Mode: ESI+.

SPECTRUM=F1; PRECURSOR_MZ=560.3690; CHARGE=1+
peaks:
57.0707:2,
59.0613:8,
60.0816:2,
71.0737:2,
71.0862:3,
86.0971:17 <C5H12N+>,
88.1128:5 <C5H14N+>,
95.0862:2,
104.1075:100 <C5H14NO+>,
146.9819:22 <C2H5NaO4P+>,
355.3217:7 <C22H43O3+>,
501.2961:53 <C24H47NaO7P+>,
502.3014:6,
560.3696:63 <precursor>
Assignment: Tentatively the lipid LPC 19:0 (C27H56NO7P, [M+Na]+). Confidence 0.50. It comes off at 5.6 min.

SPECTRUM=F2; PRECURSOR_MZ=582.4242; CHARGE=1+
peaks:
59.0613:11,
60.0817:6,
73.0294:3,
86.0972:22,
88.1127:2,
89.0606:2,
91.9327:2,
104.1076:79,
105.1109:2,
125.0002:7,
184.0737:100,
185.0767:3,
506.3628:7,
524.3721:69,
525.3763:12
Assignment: Fragments with one fitting formula: 104.1076 C5H14NO+, 86.0972 C5H12N+, 60.0817 C3H10N+, 59.0613 C2H7N2+. Formula: undetermined. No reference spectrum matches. It comes off at 5.6 min.

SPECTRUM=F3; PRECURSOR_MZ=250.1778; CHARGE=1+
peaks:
59.0612:3,
86.0972:18 <C5H12N+>,
118.0866:11 <C5H12NO2+>,
118.1231:35 <C6H16NO+>,
119.1268:4,
132.1387:100 <C7H18NO+>,
132.9052:3,
133.1422:15,
149.0238:4,
250.1782:49 <precursor>
Assignment: [M+Na]+ of C13H25NO2; a weak lead is 13-aminotridec-8-enoic acid, NCCCCC=CCCCCCCC(=O)O or something close to it. Likely class: Fatty Acyls. Another ion of the same compound would help confirm this. Confidence 0.62. It comes off at 5.6 min.

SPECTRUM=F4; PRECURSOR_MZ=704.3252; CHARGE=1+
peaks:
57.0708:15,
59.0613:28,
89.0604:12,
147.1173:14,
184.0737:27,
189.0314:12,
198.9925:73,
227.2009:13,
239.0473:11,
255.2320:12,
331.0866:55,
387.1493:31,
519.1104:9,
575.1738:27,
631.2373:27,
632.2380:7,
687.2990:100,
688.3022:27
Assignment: Precursor loses NH3 to 687.2990. Tentative formulas, best first: C38H44F2N5O6+, score 0.84. Under C38H44F2N5O6+: fragments: 687.2990 C38H41F2N4O6+, 631.2373 C34H33F2N4O6+, 575.1738 C30H25F2N4O6+, 519.1104 C26H17F2N4O6+, 227.2009 C14H27O2+, 147.1173 C11H15+, 59.0613 C2H7N2+, 57.0708 C4H9+. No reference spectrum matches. It comes off at 5.6 min.

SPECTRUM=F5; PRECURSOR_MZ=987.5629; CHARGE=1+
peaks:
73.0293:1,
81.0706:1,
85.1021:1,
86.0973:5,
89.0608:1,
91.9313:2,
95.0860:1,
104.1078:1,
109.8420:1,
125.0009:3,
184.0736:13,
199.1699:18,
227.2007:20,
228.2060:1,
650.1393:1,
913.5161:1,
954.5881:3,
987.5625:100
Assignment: Fragments with one fitting formula: 104.1078 C5H14NO+, 95.0860 C7H11+, 86.0973 C5H12N+. Formula: undetermined. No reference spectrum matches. It comes off at 5.6 min.

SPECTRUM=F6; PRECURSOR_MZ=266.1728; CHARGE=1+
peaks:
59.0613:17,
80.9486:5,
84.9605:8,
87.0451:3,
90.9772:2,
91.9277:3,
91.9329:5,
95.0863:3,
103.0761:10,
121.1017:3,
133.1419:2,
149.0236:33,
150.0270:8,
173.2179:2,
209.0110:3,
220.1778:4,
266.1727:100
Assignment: Composition C13H25NNaO3+; not identified further. Another ion of the same compound would help confirm this. It comes off at 5.6 min.

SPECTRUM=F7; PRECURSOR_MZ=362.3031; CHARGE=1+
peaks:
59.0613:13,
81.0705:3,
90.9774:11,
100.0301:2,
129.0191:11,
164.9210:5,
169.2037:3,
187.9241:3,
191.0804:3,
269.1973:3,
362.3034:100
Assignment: Composition C21H41NNaO2+; not identified further. Another ion of the same compound would help confirm this. It comes off at 5.6 min.

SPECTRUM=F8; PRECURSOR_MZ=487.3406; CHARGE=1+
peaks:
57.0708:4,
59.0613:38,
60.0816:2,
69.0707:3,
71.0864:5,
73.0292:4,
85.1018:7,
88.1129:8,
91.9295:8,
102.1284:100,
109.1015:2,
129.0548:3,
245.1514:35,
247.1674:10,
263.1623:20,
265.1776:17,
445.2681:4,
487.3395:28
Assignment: Fragments with one fitting formula: 102.1284 C6H16N+, 88.1129 C5H14N+, 85.1018 C6H13+, 59.0613 C2H7N2+. Formula: undetermined. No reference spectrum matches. It comes off at 5.6 min.

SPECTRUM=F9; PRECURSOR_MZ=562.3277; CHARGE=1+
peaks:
59.0613:29,
86.0973:22 <C5H12N+>,
88.1128:76 <C5H14N+>,
89.0607:2,
89.1161:8,
91.9309:19,
102.1282:12 <C6H16N+>,
104.1076:100 <C5H14NO+>,
105.1110:9,
146.9820:2,
221.0187:3,
407.0417:2,
502.3016:9,
503.2508:15,
520.9922:2,
560.3550:2,
562.3259:43 <precursor>
Assignment: Probably LPC 18:0, C26H54NO7P, as [M+K]+. Confidence 0.75. It comes off at 5.7 min.

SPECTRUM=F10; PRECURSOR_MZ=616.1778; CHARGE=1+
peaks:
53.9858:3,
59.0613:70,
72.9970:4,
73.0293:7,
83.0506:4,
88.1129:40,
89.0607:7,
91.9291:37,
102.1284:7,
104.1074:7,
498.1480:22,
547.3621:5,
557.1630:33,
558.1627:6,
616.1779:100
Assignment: Fragments with one fitting formula: 104.1074 C5H14NO+, 102.1284 C6H16N+, 89.0607 C4H9O2+, 88.1129 C5H14N+, 83.0506 C5H7O+, 73.0293 C3H5O2+, 59.0613 C2H7N2+. Formula: undetermined. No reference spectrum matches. It comes off at 5.7 min.

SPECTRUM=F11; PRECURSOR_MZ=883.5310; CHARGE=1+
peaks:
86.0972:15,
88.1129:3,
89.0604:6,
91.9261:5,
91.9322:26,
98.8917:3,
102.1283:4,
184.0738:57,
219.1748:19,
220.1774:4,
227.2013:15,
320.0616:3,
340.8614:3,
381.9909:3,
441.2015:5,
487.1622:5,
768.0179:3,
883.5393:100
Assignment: Fragments with one fitting formula: 102.1283 C6H16N+, 89.0604 C4H9O2+, 88.1129 C5H14N+, 86.0972 C5H12N+. Formula: undetermined. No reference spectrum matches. It comes off at 5.7 min.

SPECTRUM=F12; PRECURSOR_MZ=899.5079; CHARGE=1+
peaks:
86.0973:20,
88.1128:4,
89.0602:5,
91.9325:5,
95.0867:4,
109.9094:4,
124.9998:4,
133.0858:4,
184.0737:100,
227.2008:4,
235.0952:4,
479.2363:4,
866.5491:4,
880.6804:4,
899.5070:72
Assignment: Fragments with one fitting formula: 89.0602 C4H9O2+, 86.0973 C5H12N+. Formula: undetermined. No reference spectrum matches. It comes off at 5.7 min.

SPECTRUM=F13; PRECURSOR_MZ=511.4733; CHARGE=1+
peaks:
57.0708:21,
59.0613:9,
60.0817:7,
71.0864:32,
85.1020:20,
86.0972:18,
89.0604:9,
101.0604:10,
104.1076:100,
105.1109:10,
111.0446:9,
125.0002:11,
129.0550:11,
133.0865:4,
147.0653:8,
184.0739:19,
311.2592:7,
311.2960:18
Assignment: Fragments with one fitting formula: 104.1076 C5H14NO+, 89.0604 C4H9O2+, 86.0972 C5H12N+, 85.1020 C6H13+, 71.0864 C5H11+, 60.0817 C3H10N+, 59.0613 C2H7N2+, 57.0708 C4H9+. Formula: undetermined. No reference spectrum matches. It comes off at 5.7 min.

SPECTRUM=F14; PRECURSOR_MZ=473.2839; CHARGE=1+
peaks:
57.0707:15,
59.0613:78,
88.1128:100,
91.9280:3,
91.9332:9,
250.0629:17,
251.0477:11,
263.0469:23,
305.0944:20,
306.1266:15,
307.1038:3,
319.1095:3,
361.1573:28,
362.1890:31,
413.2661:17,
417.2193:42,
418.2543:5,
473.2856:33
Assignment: Precursor loses C2H4O2 to 413.2661. Fragments with one fitting formula: 88.1128 C5H14N+, 59.0613 C2H7N2+, 57.0707 C4H9+. Formula: undetermined. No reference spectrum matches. It comes off at 5.7 min.

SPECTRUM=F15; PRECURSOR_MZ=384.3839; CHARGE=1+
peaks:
57.0708:6 <C4H9+>,
59.0499:4 <C3H7O+>,
59.0613:11,
71.0864:7 <C5H11+>,
72.0816:11 <C4H10N+>,
81.0708:4 <C6H9+>,
83.0862:3,
85.1020:4 <C6H13+>,
95.0861:3,
97.1019:3,
100.1127:73 <C6H14N+>,
101.1157:4,
103.0759:18 <C5H11O2+>,
118.1230:14 <C6H16NO+>,
296.2975:3 <C19H38NO+>,
311.2948:53 <C20H39O2+>,
312.2981:10,
384.3842:100 <precursor>
Assignment: [M+H]+ of C24H49NO2; a weak lead is Diethylaminoethyl stearate, CCCCCCCCCCCCCCCCCC(=O)OCCN(CC)CC or something close to it. Likely class: Fatty Acyls. Confidence 0.59. It comes off at 5.7 min.
Structure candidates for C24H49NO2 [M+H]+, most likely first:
  Diethylaminoethyl stearate, CCCCCCCCCCCCCCCCCC(=O)OCCN(CC)CC (0.59)
  not listed (0.41)

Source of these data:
Organism: Homo sapiens
Mass spectrometer: Q-Exactive
Preparation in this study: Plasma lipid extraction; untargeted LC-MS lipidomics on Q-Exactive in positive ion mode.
Method: positive mode LC-MS, Q-Exactive
Material: plasma
Clinical group: normal control
Data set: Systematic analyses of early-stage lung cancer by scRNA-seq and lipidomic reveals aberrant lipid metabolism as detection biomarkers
